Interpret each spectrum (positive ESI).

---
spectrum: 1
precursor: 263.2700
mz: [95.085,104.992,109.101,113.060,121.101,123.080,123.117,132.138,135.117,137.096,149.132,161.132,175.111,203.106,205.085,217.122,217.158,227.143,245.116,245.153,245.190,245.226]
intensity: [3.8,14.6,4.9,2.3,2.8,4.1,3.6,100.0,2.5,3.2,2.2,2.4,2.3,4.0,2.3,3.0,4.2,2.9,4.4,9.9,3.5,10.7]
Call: Ion formula probably C14H35N2O2+. (p = 0.74). RT = 9.0 min.
Peaks: 109.101 C8H13+ | 132.138 C7H18NO+

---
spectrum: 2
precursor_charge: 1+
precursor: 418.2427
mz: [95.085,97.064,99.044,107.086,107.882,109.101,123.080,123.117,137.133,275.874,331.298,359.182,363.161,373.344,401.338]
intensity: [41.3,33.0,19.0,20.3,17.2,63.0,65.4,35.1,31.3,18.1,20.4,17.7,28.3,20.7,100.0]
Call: Fragments with one fitting formula: 137.133 C10H17+, 123.117 C9H15+, 123.080 C8H11O+, 109.101 C8H13+, 99.044 C5H7O2+, 97.064 C6H9O+, 95.085 C7H11+. RT = 9.0 min

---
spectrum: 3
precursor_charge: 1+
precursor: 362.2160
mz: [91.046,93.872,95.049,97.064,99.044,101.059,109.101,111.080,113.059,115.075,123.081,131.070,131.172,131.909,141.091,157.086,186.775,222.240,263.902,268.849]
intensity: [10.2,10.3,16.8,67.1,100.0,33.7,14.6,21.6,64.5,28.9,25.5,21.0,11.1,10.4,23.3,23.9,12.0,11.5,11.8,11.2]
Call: Ion C17H32NO7+, likely [M+NH4]+ of C17H28O7; structure open. (p = 0.78). RT = 9.1 min.
Peaks: 95.049 C6H7O+ | 97.064 C6H9O+ | 99.044 C5H7O2+ | 101.059 C5H9O2+ | 109.101 C8H13+ | 111.080 C7H11O+ | 113.059 C6H9O2+ | 115.075 C6H11O2+ | 123.081 C8H11O+ | 131.070 C6H11O3+ | 141.091 C8H13O2+ | 157.086 C8H13O3+

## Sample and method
Acquired on: LTQ Velos ETD
Study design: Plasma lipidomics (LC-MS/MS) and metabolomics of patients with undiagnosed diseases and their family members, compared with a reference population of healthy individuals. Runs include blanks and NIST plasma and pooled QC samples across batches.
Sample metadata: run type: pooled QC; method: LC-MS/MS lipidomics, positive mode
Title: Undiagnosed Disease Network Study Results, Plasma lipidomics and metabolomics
